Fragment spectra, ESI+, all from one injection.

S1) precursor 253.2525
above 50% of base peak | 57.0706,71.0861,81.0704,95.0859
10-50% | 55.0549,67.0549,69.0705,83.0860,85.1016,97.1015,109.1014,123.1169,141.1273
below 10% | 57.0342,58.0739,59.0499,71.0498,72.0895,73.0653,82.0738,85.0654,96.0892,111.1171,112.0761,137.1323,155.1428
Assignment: By mass alone: 155.1428 C10H19O+, 141.1273 C9H17O+, 137.1323 C10H17+, 109.1014 C8H13+, 97.1015 C7H13+, 95.0859 C7H11+, 85.1016 C6H13+, 83.0860 C6H11+, 81.0704 C6H9+, 71.0861 C5H11+. No formula scored well. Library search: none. Eluted at 5.4 min.

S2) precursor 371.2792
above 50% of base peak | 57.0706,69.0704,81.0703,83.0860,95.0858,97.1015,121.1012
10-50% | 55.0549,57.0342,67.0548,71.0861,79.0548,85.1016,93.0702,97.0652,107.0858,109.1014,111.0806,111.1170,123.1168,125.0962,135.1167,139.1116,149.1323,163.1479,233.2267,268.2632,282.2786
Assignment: By mass alone: 163.1479 C12H19+, 149.1323 C11H17+, 139.1116 C9H15O+, 125.0962 C8H13O+, 111.1170 C8H15+, 111.0806 C7H11O+, 109.1014 C8H13+, 107.0858 C8H11+, 97.1015 C7H13+, 97.0652 C6H9O+, 95.0858 C7H11+, 93.0702 C7H9+, 85.1016 C6H13+, 83.0860 C6H11+, 81.0703 C6H9+, 79.0548 C6H7+, 71.0861 C5H11+, 69.0704 C5H9+. No formula scored well. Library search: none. Eluted at 5.6 min.

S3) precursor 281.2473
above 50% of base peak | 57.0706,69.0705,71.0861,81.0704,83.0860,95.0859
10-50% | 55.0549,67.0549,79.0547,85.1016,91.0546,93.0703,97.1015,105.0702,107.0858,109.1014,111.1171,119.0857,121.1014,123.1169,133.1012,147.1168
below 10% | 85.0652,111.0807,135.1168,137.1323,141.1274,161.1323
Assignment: By mass alone: 141.1274 C9H17O+, 137.1323 C10H17+, 111.1171 C8H15+, 111.0807 C7H11O+, 109.1014 C8H13+, 107.0858 C8H11+, 97.1015 C7H13+, 95.0859 C7H11+, 93.0703 C7H9+, 85.1016 C6H13+, 85.0652 C5H9O+, 83.0860 C6H11+, 81.0704 C6H9+, 79.0547 C6H7+, 71.0861 C5H11+. No formula scored well. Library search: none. Eluted at 5.3 min.

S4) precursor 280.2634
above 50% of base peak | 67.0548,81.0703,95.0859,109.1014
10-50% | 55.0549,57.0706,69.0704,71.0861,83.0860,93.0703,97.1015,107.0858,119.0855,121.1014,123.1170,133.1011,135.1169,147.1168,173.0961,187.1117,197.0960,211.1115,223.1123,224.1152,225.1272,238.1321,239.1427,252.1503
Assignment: By mass alone: 109.1014 C8H13+, 107.0858 C8H11+, 97.1015 C7H13+, 95.0859 C7H11+, 93.0703 C7H9+, 83.0860 C6H11+, 81.0703 C6H9+, 69.0704 C5H9+. No formula scored well. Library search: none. Eluted at 5.5 min.

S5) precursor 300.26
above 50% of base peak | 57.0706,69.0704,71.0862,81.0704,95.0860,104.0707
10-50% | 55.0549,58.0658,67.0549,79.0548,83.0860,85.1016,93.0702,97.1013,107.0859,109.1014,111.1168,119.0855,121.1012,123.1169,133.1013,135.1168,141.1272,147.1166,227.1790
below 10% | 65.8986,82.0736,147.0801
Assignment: By mass alone: 97.1013 C7H13+, 95.0860 C7H11+, 93.0702 C7H9+, 85.1016 C6H13+, 83.0860 C6H11+, 81.0704 C6H9+, 79.0548 C6H7+, 69.0704 C5H9+. No formula scored well. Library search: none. Eluted at 5.4 min.

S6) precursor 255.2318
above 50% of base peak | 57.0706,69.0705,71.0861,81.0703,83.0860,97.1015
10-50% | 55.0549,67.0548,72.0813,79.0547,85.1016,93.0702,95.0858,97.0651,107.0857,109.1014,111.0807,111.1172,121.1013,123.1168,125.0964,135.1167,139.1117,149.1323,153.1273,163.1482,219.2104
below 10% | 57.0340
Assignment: By mass alone: 153.1273 C10H17O+, 139.1117 C9H15O+, 125.0964 C8H13O+, 111.1172 C8H15+, 111.0807 C7H11O+, 109.1014 C8H13+, 97.1015 C7H13+, 97.0651 C6H9O+, 95.0858 C7H11+, 85.1016 C6H13+, 83.0860 C6H11+, 81.0703 C6H9+, 71.0861 C5H11+, 69.0705 C5H9+, 57.0340 C3H5O+. No formula scored well. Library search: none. Eluted at 5.5 min.

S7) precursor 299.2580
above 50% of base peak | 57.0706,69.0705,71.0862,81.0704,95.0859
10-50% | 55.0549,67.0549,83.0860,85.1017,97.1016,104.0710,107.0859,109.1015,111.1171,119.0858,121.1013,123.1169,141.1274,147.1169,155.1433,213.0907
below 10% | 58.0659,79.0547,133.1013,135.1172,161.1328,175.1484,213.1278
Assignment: By mass alone: 155.1433 C10H19O+, 141.1274 C9H17O+, 111.1171 C8H15+, 109.1015 C8H13+, 97.1016 C7H13+, 95.0859 C7H11+, 85.1017 C6H13+, 83.0860 C6H11+, 81.0704 C6H9+, 79.0547 C6H7+. No formula scored well. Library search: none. Eluted at 5.4 min.

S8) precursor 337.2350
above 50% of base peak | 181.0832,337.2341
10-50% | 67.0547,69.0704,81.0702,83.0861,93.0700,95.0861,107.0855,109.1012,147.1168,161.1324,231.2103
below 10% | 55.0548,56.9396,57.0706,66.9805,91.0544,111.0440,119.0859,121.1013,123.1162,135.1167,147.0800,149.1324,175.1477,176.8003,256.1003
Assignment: By mass alone: 119.0859 C9H11+, 111.0440 C6H7O2+, 109.1012 C8H13+, 107.0855 C8H11+, 95.0861 C7H11+, 93.0700 C7H9+, 91.0544 C7H7+, 83.0861 C6H11+, 81.0702 C6H9+, 69.0704 C5H9+, 67.0547 C5H7+. No formula scored well. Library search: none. Eluted at 5.4 min.

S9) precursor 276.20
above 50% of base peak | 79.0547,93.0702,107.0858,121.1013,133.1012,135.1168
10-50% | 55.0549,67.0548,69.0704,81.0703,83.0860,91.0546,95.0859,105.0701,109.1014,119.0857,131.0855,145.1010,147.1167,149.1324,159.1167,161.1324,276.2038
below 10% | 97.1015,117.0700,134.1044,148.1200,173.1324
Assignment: By mass alone: 97.1015 C7H13+, 83.0860 C6H11+, 69.0704 C5H9+, 67.0548 C5H7+. No formula scored well. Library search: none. Eluted at 5.4 min.

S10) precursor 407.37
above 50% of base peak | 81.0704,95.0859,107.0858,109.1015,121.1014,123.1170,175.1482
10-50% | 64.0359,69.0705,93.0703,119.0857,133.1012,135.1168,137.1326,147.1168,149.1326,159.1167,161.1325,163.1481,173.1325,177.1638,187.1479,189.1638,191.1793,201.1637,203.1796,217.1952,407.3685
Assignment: By mass alone: 173.1325 C13H17+, 163.1481 C12H19+, 161.1325 C12H17+, 159.1167 C12H15+, 149.1326 C11H17+, 137.1326 C10H17+, 119.0857 C9H11+, 109.1015 C8H13+, 107.0858 C8H11+, 95.0859 C7H11+, 93.0703 C7H9+, 81.0704 C6H9+, 69.0705 C5H9+. No formula scored well. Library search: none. Eluted at 5.5 min.

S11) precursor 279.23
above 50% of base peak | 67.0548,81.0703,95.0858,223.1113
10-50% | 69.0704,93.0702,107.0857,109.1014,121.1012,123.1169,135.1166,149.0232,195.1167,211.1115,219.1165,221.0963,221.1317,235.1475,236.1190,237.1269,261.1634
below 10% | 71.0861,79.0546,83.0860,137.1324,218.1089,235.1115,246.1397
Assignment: By mass alone: 137.1324 C10H17+, 83.0860 C6H11+, 79.0546 C6H7+, 71.0861 C5H11+, 69.0704 C5H9+, 67.0548 C5H7+. No formula scored well. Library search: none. Eluted at 5.6 min.

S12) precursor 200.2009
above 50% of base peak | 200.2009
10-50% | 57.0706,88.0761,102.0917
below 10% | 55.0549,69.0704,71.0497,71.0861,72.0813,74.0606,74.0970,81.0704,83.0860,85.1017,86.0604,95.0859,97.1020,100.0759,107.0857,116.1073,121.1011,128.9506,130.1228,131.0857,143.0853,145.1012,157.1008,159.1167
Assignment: By mass alone: 130.1228 C7H16NO+, 116.1073 C6H14NO+, 102.0917 C5H12NO+, 100.0759 C5H10NO+, 88.0761 C4H10NO+, 83.0860 C6H11+, 74.0606 C3H8NO+, 71.0861 C5H11+, 69.0704 C5H9+. No formula scored well. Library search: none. Eluted at 5.4 min.

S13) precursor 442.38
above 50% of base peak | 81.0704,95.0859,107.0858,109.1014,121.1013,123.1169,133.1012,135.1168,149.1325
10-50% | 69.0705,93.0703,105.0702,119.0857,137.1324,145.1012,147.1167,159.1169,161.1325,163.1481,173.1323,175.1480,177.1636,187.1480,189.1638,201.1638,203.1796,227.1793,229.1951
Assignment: By mass alone: 173.1323 C13H17+, 163.1481 C12H19+, 161.1325 C12H17+, 159.1169 C12H15+, 149.1325 C11H17+, 145.1012 C11H13+, 137.1324 C10H17+, 119.0857 C9H11+, 109.1014 C8H13+, 107.0858 C8H11+, 105.0702 C8H9+, 95.0859 C7H11+, 93.0703 C7H9+, 81.0704 C6H9+. No formula scored well. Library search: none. Eluted at 5.5 min.

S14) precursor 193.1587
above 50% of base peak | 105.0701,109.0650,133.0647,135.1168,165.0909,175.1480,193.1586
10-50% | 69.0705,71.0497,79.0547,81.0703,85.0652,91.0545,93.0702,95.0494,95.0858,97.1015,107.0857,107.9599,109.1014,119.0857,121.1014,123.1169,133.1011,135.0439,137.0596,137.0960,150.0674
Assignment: By mass alone: 137.0960 C9H13O+, 119.0857 C9H11+, 109.1014 C8H13+, 109.0650 C7H9O+, 107.0857 C8H11+, 105.0701 C8H9+, 97.1015 C7H13+, 95.0858 C7H11+, 95.0494 C6H7O+, 93.0702 C7H9+, 91.0545 C7H7+, 85.0652 C5H9O+, 81.0703 C6H9+, 79.0547 C6H7+, 71.0497 C4H7O+. No formula scored well. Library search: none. Eluted at 5.6 min.

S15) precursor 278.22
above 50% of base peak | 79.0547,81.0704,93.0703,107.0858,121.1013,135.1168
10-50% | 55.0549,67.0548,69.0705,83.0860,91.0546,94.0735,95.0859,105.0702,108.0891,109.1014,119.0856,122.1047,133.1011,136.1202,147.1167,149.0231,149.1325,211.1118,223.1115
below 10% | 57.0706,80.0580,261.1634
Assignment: By mass alone: 109.1014 C8H13+, 95.0859 C7H11+, 83.0860 C6H11+, 81.0704 C6H9+. No formula scored well. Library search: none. Eluted at 5.4 min.

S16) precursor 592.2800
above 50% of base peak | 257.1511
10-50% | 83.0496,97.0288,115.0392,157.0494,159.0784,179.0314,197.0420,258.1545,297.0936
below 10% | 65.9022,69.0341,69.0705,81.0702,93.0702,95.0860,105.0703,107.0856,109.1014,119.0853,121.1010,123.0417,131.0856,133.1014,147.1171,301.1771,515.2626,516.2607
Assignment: By mass alone: 131.0856 C10H11+, 115.0392 C5H7O3+, 109.1014 C8H13+, 105.0703 C8H9+, 97.0288 C5H5O2+, 95.0860 C7H11+, 83.0496 C5H7O+, 81.0702 C6H9+, 69.0341 C4H5O+. No formula scored well. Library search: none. Eluted at 5.5 min.

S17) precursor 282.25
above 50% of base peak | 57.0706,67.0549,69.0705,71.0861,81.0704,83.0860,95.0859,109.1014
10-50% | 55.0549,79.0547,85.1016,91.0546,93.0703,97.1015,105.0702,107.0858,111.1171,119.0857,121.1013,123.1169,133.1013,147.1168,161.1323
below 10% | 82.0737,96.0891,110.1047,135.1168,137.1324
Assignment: By mass alone: 81.0704 C6H9+, 79.0547 C6H7+, 71.0861 C5H11+. No formula scored well. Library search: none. Eluted at 5.4 min.

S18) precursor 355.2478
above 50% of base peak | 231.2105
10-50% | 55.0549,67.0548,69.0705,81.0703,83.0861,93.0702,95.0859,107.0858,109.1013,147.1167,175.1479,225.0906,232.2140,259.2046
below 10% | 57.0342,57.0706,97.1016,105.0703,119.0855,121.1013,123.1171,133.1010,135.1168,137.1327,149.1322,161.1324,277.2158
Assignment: By mass alone: 161.1324 C12H17+, 119.0855 C9H11+, 109.1013 C8H13+, 107.0858 C8H11+, 105.0703 C8H9+, 97.1016 C7H13+, 95.0859 C7H11+, 93.0702 C7H9+, 83.0861 C6H11+, 81.0703 C6H9+, 69.0705 C5H9+, 67.0548 C5H7+. No formula scored well. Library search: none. Eluted at 5.4 min.

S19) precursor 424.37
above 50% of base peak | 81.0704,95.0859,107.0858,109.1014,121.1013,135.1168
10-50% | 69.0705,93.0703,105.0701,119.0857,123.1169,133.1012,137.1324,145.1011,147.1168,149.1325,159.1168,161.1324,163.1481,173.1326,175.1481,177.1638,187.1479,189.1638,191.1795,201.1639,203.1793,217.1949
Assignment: By mass alone: 173.1326 C13H17+, 163.1481 C12H19+, 161.1324 C12H17+, 159.1168 C12H15+, 149.1325 C11H17+, 145.1011 C11H13+, 137.1324 C10H17+, 119.0857 C9H11+, 109.1014 C8H13+, 107.0858 C8H11+, 105.0701 C8H9+, 95.0859 C7H11+, 93.0703 C7H9+, 81.0704 C6H9+, 69.0705 C5H9+. No formula scored well. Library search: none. Eluted at 5.5 min.

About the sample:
Organism or sample type: Euphorbiaceae
Acquired on: Q-Exactive Plus
Preparation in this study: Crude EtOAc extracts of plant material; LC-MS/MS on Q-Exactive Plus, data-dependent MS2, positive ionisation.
Study design: Crude ethyl acetate extracts of many endemic New Caledonian Euphorbiaceae plant specimens were profiled by untargeted LC-MS/MS for biodiversity and natural product discovery. Each run is a different specimen extract.
Extract: ethyl acetate
Material: plant crude extract
Method: Q-Exactive Plus, ddMS2, positive mode
Setting: New Caledonia
Dataset: New Caledonian Euphorbiaceae part2
